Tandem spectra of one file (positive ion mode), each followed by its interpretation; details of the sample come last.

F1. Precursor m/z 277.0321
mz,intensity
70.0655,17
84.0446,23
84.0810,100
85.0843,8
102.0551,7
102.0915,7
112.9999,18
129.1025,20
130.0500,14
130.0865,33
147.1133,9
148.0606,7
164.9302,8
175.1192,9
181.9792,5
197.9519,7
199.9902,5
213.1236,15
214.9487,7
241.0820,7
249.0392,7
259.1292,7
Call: Candidate ion formulas, none certain: C9H13N2O4S2+, score 0.19. Fragments with one fitting formula: 148.0606 C5H10NO4+, 130.0500 C5H8NO3+, 102.0551 C4H8NO2+, 84.0446 C4H6NO+, 70.0655 C4H8N+. Commonly read as 84.0446 (glutamate or glutamine fragment), 70.0655 (proline immonium), though other structures fit. Elutes at 16 s.

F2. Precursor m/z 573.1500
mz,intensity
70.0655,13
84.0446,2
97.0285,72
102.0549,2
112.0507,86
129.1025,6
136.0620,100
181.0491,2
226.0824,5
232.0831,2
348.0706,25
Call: Fragments with one fitting formula: 136.0620 C5H6N5+, 129.1025 C6H13N2O+, 112.0507 C4H6N3O+, 97.0285 C5H5O2+, 70.0655 C4H8N+. Commonly read as 136.0620 (protonated adenine), though other structures fit. Elutes at 20 s.

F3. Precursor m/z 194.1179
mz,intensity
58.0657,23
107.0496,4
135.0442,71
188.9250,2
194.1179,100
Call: [M]+ of C11H16NO2; best candidate, uncertain: (4-carboxyphenyl)methyl-trimethylazanium, C[N+](C)(C)Cc1ccc(C(=O)O)cc1. Elutes at 3 s.
Chance of each structure for C11H16NO2 [M]+: (4-carboxyphenyl)methyl-trimethylazanium, C[N+](C)(C)Cc1ccc(C(=O)O)cc1: 58%; (3-carboxyphenyl)methyl-trimethylazanium, C[N+](C)(C)Cc1cccc(C(=O)O)c1: 6%; something else: 36%

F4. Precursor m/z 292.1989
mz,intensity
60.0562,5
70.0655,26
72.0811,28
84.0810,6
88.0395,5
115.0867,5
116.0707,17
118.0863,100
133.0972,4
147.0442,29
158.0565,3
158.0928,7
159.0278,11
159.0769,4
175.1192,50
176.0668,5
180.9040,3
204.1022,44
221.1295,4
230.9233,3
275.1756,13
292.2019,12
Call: Best ion formula, uncertain: C14H27N3NaO2+. Another ion of the same compound would help confirm this. Elutes at 15 s.

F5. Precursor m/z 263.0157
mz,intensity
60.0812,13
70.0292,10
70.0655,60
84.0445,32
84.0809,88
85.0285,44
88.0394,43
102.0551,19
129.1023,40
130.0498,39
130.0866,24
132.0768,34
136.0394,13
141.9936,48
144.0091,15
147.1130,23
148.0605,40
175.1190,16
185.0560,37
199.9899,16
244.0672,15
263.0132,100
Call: Fragments with one fitting formula: 130.0498 C5H8NO3+, 102.0551 C4H8NO2+, 88.0394 C3H6NO2+, 85.0285 C4H5O2+, 84.0445 C4H6NO+. Commonly read as 85.0285 (the acylcarnitine marker), 84.0445 (glutamate or glutamine fragment), though other structures fit. Elutes at 16 s.

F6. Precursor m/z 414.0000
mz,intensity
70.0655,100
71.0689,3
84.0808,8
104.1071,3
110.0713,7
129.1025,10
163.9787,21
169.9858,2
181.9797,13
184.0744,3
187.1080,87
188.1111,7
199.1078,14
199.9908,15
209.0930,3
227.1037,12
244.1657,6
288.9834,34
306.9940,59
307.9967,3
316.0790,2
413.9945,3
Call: Fragments with one fitting formula: 129.1025 C6H13N2O+, 110.0713 C5H8N3+, 84.0808 C5H10N+, 70.0655 C4H8N+. Commonly read as 70.0655 (proline immonium), though other structures fit. Elutes at 18 s.

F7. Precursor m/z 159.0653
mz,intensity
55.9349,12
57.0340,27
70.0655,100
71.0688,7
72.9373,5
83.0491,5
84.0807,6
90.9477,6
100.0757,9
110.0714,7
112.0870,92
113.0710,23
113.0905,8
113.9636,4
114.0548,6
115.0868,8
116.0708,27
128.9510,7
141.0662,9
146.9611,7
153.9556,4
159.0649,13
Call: Fragments with one fitting formula: 114.0548 C5H8NO2+, 113.0710 C5H9N2O+, 110.0714 C5H8N3+, 57.0340 C3H5O+. Elutes at 12 s.

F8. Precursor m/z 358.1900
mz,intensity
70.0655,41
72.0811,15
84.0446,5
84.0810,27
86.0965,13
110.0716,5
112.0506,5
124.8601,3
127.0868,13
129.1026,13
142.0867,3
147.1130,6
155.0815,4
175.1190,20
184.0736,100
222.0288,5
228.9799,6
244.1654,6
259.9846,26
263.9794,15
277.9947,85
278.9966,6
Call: Fragments with one fitting formula: 127.0868 C6H11N2O+, 86.0965 C5H12N+, 84.0810 C5H10N+, 72.0811 C4H10N+, 70.0655 C4H8N+. Commonly read as 84.0810 (lysine or pipecolate immonium), 70.0655 (proline immonium), though other structures fit. Elutes at 18 s.

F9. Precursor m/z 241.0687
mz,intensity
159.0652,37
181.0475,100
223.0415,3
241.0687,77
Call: [M+Na]+ of C9H14O6; best candidate, uncertain: triacetin, CC(=O)OCC(COC(C)=O)OC(C)=O. Elutes at 2 s.
Chance of each structure for C9H14O6 [M+Na]+: triacetin, CC(=O)OCC(COC(C)=O)OC(C)=O: 61%; dimethyl 3-acetyloxypentanedioate, COC(=O)CC(CC(=O)OC)OC(C)=O: 4%; something else: 35%

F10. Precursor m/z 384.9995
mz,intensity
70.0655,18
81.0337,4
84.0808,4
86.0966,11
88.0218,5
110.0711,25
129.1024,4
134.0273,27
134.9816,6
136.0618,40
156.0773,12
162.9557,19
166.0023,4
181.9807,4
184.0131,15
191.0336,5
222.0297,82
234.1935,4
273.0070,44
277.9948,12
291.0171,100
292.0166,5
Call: Fragments with one fitting formula: 136.0618 C5H6N5+, 110.0711 C5H8N3+, 86.0966 C5H12N+, 70.0655 C4H8N+. Commonly read as 136.0618 (protonated adenine), 110.0711 (histidine immonium), 70.0655 (proline immonium), though other structures fit. Elutes at 17 s.

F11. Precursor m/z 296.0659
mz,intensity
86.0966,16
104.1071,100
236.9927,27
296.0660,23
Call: Likely Glycero-3-phosphocholine, C[N+](C)(C)CCOP(=O)([O-])OCC(O)CO (C8H20NO6P, [M+K]+). Elutes at 14 s.
Chance of each structure for C8H20NO6P [M+K]+: Glycero-3-phosphocholine, C[N+](C)(C)CCOP(=O)([O-])OCC(O)CO: 87%; something else: 13%

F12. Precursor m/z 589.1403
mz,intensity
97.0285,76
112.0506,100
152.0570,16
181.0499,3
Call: [M+H]+ of C19H25N8O12P; a weak lead is Nc1ccn(C2OC(COP(=O)(O)OC3C(CO)OC(n4cnc5c(=O)[nH]c(N)nc54)C3O)C(O)C2O)c(=O)n1 or something close to it. Elutes at 19 s.
Chance of each structure for C19H25N8O12P [M+H]+: Nc1ccn(C2OC(COP(=O)(O)OC3C(CO)OC(n4cnc5c(=O)[nH]c(N)nc54)C3O)C(O)C2O)c(=O)n1: 16%; Nc1ccn(C2OC(CO)C(OP(=O)(O)OCC3OC(n4cnc5c(=O)[nH]c(N)nc54)C(O)C3O)C2O)c(=O)n1: 6%; N=c1ccn(C2OC(CO)C(O)C2OP(=O)(O)OCC2OC(n3cnc4c(O)nc(=N)[nH]c43)C(O)C2O)c(O)n1: 3%; something else: 75%

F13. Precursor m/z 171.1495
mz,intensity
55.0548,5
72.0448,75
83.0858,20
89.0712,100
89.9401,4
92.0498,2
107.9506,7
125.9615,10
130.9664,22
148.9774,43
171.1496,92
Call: [M+H]+ of C9H18N2O; a weak lead is 3-Cyclohexyl-1,1-dimethylurea, CN(C)C(=O)NC1CCCCC1 or something close to it. Elutes at 3 s.
Chance of each structure for C9H18N2O [M+H]+: 3-Cyclohexyl-1,1-dimethylurea, CN(C)C(=O)NC1CCCCC1: 35%; something else: 65%

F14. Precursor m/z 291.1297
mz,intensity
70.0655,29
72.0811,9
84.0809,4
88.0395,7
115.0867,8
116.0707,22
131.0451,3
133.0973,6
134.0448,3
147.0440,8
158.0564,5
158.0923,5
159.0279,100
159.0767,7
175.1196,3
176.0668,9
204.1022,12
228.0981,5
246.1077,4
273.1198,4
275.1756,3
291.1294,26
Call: Likely Argininosuccinic acid, N=C(NCCCC(N)C(=O)O)NC(CC(=O)O)C(=O)O (C10H18N4O6, [M+H]+). Elutes at 18 s.
Chance of each structure for C10H18N4O6 [M+H]+: Argininosuccinic acid, N=C(NCCCC(N)C(=O)O)NC(CC(=O)O)C(=O)O: 87%; something else: 13%

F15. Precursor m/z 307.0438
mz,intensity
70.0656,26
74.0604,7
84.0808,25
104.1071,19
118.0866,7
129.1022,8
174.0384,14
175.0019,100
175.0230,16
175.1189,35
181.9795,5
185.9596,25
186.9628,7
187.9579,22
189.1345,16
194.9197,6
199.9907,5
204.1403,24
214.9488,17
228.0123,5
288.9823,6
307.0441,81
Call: [M+K]+ of C10H12N4O5; best candidate, uncertain: Inosine, O=c1nc[nH]c2c1ncn2C1OC(CO)C(O)C1O. Another ion of the same compound would help confirm this. Elutes at 15 s.

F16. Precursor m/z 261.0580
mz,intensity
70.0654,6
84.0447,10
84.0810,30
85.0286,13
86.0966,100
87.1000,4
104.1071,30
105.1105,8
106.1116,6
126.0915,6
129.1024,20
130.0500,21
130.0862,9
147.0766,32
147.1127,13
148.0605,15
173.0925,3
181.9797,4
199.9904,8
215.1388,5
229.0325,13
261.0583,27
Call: Mass differences fit CH4O to 229.0325. Fragments with one fitting formula: 130.0500 C5H8NO3+, 85.0286 C4H5O2+, 84.0447 C4H6NO+, 70.0654 C4H8N+. Elutes at 19 s.

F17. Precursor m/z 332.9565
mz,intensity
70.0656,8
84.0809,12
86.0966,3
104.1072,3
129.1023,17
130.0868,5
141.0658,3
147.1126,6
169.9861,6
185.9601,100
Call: Reads as inorganic or metal-containing ion. This scan alone may not settle the call. Elutes at 17 s.

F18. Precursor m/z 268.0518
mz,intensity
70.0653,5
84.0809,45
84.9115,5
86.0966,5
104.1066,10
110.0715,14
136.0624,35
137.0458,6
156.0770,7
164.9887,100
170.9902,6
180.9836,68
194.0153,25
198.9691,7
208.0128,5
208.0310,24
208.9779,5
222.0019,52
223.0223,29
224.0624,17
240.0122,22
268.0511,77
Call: Likely Ergothioneine, C[N+](C)(C)C(Cc1cnc([S-])[nH]1)C(=O)O (C9H15N3O2S, [M+K]+). Another ion of the same compound would help confirm this. Elutes at 16 s.

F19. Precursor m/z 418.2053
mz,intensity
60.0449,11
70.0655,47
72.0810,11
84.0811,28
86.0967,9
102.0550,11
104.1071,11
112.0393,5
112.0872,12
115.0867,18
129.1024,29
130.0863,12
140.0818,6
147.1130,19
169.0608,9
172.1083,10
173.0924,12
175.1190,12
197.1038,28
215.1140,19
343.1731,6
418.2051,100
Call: Mass differences fit C2H5NO2 to 343.1731. Fragments with one fitting formula: 147.1130 C6H15N2O2+, 129.1024 C6H13N2O+, 115.0867 C5H11N2O+, 84.0811 C5H10N+, 70.0655 C4H8N+. Commonly read as 84.0811 (lysine or pipecolate immonium), 70.0655 (proline immonium), though other structures fit. Elutes at 17 s.

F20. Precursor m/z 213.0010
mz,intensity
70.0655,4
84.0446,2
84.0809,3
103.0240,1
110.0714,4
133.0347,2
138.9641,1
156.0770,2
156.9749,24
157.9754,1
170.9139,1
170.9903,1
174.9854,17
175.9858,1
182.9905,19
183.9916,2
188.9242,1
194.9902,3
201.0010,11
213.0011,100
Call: Mass differences fit H2O to 194.9902, CH2O to 182.9905, HPO3 to 133.0347. Elutes at 17 s.

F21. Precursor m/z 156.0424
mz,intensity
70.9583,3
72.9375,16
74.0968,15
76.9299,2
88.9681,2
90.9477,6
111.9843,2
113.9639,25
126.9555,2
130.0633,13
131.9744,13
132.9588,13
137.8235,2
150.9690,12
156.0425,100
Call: Reads as inorganic or metal-containing ion. This scan alone may not settle the call. Elutes at 3 s.

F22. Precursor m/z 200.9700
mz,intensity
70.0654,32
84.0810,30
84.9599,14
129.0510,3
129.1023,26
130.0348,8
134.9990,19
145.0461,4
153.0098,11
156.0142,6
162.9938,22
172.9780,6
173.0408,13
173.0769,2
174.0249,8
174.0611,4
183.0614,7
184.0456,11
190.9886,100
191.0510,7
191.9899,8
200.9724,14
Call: Unassigned. Elutes at 12 s.

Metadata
Species: Mus musculus
MS platform: Q Exactive
Preparation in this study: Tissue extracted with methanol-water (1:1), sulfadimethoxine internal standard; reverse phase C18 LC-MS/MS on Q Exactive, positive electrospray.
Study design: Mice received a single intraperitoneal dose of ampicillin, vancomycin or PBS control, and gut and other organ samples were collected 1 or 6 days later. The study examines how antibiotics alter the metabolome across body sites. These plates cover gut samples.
Run details: material: duodenum; extract: methanol-water (1:1); method: reverse phase C18, positive ESI, Q Exactive
Data set: ABX 3D Mouse Plates 1-16
Repository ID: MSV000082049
